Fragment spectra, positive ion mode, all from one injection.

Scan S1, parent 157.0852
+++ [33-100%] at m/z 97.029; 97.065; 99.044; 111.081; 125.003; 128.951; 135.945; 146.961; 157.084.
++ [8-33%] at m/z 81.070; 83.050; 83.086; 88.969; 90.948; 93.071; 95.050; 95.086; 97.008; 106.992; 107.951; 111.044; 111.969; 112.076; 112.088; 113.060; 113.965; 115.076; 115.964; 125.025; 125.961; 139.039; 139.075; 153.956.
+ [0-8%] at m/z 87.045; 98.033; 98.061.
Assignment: Best ion formula, uncertain: C8H13O3+. A better scan would help confirm this. Much of the strong signal is not assigned to this ion. It comes off at 0.6 min.

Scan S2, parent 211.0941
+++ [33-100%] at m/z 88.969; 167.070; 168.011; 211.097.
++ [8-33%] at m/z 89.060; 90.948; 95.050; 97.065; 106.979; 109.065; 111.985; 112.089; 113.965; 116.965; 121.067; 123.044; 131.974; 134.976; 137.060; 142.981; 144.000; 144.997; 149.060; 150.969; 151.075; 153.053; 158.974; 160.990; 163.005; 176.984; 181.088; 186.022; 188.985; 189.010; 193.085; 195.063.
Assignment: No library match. No confident formula. Mass differences fit H2O to 193.085. Small ions: 97.065 C6H9O+, 89.060 C4H9O2+. It comes off at 0.6 min.

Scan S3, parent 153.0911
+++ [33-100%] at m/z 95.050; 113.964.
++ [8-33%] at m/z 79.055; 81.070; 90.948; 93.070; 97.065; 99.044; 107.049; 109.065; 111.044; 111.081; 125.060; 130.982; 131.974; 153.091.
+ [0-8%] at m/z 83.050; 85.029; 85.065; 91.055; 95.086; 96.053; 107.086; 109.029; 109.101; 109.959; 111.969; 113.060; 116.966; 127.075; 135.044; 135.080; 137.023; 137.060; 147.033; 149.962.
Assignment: Ion C9H13O2+, likely [M+H]+ of C9H12O2; structure open. (p = 0.70). It comes off at 0.6 min.
Peaks:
  153.091 precursor
  137.060 C8H9O2+ (CH4 lost)
  125.060 C7H9O2+ (C2H4 lost)
  111.081 C7H11O+ (C2H2O lost)
  111.044 C6H7O2+ (C3H6 lost)
  109.065 C7H9O+ (C2H4O lost)
  107.086 C8H11+ (CH2O2 lost)
  107.049 C7H7O+ (C2H6O lost)
  99.044 C5H7O2+ (C4H6 lost)
  97.065 C6H9O+ (C3H4O lost)
  95.086 C7H11+ (C2H2O2 lost)
  95.050 C6H7O+ (C3H6O lost)
  93.070 C7H9+ (C2H4O2 lost)
  85.065 C5H9O+ (C4H4O lost)
  83.050 C5H7O+ (C4H6O lost)
  81.070 C6H9+ (C3H4O2 lost)
  79.055 C6H7+ (C3H6O2 lost)

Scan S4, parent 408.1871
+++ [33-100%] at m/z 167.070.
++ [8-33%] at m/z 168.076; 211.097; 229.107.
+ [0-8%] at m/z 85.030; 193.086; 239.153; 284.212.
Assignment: [M+NH4]+ of C17H26O10; a weak lead is COc1cc(CC(O)CO)cc(OC)c1OC1OC(CO)C(O)C(O)C1O or something close to it. (p = 0.53). It comes off at 0.7 min.
Candidates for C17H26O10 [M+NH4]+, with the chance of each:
  COc1cc(CC(O)CO)cc(OC)c1OC1OC(CO)C(O)C(O)C1O, p=0.53
  Todatriol glucoside, COc1cc(CC(O)COC2OC(CO)C(O)C(O)C2O)cc(O)c1OC, p=0.10
  COc1cc(CC(O)COC2OC(CO)C(O)C(O)C2O)cc(OC)c1O, p=0.06
  other, p=0.31
Peaks:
  229.107 C11H17O5+
  211.097 C11H15O4+
  193.086 C11H13O3+
  167.070 C9H11O3+

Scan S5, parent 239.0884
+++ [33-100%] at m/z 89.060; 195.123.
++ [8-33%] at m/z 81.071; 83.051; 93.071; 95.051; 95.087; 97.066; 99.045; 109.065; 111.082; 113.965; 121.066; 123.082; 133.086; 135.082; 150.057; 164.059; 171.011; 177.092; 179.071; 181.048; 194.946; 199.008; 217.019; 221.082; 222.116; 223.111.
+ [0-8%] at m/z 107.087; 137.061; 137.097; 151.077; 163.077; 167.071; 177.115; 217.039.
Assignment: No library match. No confident formula. Small ions: 133.086 C6H13O3+, 109.065 C7H9O+, 89.060 C4H9O2+. It comes off at 0.7 min.

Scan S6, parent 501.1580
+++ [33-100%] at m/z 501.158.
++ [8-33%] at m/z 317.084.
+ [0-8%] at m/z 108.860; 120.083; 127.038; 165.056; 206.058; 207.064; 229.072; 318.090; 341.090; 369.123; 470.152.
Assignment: Best ion formula, uncertain: C20H30NaO13+. A better scan would help confirm this. (p = 0.86). It comes off at 0.6 min.
Candidates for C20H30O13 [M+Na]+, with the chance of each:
  Kelampayoside A, COc1cc(OC2OC(COC3OCC(O)(CO)C3O)C(O)C(O)C2O)cc(OC)c1OC, p=0.22
  other, p=0.78
Peaks:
  501.158 precursor
  317.084 C11H18NaO9+
  229.072 C10H13O6+
  206.058 C11H10O4+•
  127.038 C6H7O3+

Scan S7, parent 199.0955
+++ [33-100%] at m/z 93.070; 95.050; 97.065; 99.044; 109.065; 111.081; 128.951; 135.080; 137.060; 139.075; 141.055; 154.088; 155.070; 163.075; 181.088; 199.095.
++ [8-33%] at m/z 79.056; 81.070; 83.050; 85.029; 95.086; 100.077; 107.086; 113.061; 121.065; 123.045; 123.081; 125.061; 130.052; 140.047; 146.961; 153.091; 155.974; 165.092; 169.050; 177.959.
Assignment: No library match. No confident formula. Mass differences fit 2 H2O to 163.075, CH2O2 to 153.091, C2H4O2 to 139.075. Small ions: 165.092 C10H13O2+, 141.055 C7H9O3+, 123.045 C7H7O2+, 121.065 C8H9O+, 111.081 C7H11O+, 109.065 C7H9O+, 107.086 C8H11+, 99.044 C5H7O2+, 97.065 C6H9O+, 95.086 C7H11+, 95.050 C6H7O+, 93.070 C7H9+, 85.029 C4H5O2+, 83.050 C5H7O+, 81.070 C6H9+. It comes off at 0.6 min.

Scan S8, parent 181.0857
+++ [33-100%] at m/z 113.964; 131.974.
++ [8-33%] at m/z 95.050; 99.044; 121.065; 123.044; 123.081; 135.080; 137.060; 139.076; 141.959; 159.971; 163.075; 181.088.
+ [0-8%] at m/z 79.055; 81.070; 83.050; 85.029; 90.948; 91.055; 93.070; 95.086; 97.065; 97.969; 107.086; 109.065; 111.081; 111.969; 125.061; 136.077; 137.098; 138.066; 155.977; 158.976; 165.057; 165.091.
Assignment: Best ion formula, uncertain: C10H13O3+. Much of the strong signal is not assigned to this ion. It comes off at 0.7 min.

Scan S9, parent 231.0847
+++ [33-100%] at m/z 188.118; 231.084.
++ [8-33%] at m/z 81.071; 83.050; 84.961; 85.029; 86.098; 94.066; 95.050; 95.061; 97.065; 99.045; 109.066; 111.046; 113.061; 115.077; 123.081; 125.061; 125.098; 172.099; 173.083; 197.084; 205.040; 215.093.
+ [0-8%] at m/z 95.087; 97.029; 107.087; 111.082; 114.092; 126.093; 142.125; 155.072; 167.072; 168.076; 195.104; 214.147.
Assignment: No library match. No confident formula. Small ions: 95.061 C5H7N2+, 95.050 C6H7O+, 94.066 C6H8N+, 81.071 C6H9+. It comes off at 0.7 min.

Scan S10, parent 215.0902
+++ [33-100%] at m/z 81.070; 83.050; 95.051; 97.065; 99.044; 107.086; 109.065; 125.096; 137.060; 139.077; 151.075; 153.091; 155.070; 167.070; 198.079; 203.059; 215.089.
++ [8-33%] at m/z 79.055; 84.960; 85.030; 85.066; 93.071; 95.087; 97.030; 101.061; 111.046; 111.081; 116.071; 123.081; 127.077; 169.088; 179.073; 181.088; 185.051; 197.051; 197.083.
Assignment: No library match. No confident formula. Mass differences fit C2H4O2 to 155.070, CH2O2 + H2O to 151.075. Small ions: 155.070 C8H11O3+, 111.081 C7H11O+, 109.065 C7H9O+, 107.086 C8H11+, 99.044 C5H7O2+, 97.065 C6H9O+, 83.050 C5H7O+, 81.070 C6H9+, 79.055 C6H7+. It comes off at 0.7 min.

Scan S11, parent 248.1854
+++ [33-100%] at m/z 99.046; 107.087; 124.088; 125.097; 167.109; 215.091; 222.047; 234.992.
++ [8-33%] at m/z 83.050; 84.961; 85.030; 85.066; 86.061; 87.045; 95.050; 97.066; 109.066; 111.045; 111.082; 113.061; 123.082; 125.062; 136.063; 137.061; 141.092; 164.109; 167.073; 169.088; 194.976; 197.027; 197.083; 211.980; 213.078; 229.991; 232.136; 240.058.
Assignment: Best ion formula, uncertain: C12H26NO4+. Much of the strong signal is not assigned to this ion. It comes off at 0.6 min.

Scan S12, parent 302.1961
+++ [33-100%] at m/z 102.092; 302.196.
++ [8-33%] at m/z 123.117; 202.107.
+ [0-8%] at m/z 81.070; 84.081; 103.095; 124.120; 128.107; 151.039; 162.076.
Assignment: Tentatively CC1(C)CC(OC(=O)CCC(=O)O)CC(C)(C)N1CCO (C15H27NO5, [M+H]+). (p = 0.65). It comes off at 0.6 min.
Candidates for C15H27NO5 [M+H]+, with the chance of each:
  CC1(C)CC(OC(=O)CCC(=O)O)CC(C)(C)N1CCO, p=0.65
  CC1(C)CC(O)CC(C)(C)N1CCOC(=O)CCC(=O)O, p=0.05
  CCON1C(C)(C)CC(OC(=O)CCC(=O)O)CC1(C)C, p=0.04
  CC(O)N1C(C)(C)CC(OC(=O)CCC(=O)O)CC1(C)C, p=0.03
  other, p=0.23
Peaks:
  302.196 precursor
  202.107 C9H16NO4+
  123.117 C9H15+
  102.092 C5H12NO+
  81.070 C6H9+

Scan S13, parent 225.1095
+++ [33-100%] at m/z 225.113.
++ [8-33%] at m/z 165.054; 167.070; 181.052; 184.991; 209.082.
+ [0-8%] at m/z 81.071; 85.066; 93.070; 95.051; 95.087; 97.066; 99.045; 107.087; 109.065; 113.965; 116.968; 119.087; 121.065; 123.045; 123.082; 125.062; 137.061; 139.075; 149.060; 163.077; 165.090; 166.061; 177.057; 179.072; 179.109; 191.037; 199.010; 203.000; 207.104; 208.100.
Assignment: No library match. No confident formula. Small ions: 99.045 C5H7O2+. It comes off at 0.7 min.

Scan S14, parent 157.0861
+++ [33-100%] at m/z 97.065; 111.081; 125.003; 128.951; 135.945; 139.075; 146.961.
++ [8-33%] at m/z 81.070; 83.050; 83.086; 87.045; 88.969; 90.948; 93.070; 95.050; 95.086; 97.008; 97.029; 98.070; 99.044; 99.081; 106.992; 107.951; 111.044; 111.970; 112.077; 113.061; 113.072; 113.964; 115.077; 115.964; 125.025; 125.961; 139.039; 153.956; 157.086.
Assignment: Ion C8H13O3+, likely [M+H]+ of C8H12O3; structure open. It comes off at 0.5 min.

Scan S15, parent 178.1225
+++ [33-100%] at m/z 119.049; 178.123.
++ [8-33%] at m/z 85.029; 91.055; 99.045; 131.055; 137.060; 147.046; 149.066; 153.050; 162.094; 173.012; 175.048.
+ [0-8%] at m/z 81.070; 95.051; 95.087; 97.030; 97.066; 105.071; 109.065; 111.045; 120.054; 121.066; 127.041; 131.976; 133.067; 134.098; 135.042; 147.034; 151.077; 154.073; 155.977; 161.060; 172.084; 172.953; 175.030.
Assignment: Ion formula C11H16NO+; adduct and structure open. It comes off at 0.5 min.

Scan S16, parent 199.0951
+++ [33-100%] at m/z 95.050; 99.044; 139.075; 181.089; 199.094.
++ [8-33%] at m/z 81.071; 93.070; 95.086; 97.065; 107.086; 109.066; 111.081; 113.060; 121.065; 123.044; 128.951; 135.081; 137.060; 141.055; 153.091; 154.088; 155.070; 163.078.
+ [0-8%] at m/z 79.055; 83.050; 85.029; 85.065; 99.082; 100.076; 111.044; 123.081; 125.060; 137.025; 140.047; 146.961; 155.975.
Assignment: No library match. No confident formula. Mass differences fit CH2O2 to 153.091, C2H4O2 to 139.075. Small ions: 155.070 C8H11O3+, 141.055 C7H9O3+, 125.060 C7H9O2+, 123.044 C7H7O2+, 121.065 C8H9O+, 113.060 C6H9O2+, 111.081 C7H11O+, 111.044 C6H7O2+, 107.086 C8H11+, 99.044 C5H7O2+, 97.065 C6H9O+, 95.086 C7H11+, 95.050 C6H7O+, 93.070 C7H9+, 85.065 C5H9O+, 85.029 C4H5O2+, 83.050 C5H7O+, 81.071 C6H9+, 79.055 C6H7+. It comes off at 0.7 min.

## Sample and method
Listed for the study as a whole: Homo sapiens, environmental samples
Instrument: Orbitrap (Q-Exactive)
Preparation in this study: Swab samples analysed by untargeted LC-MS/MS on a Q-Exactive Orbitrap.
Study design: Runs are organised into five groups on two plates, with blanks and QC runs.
Material: swab
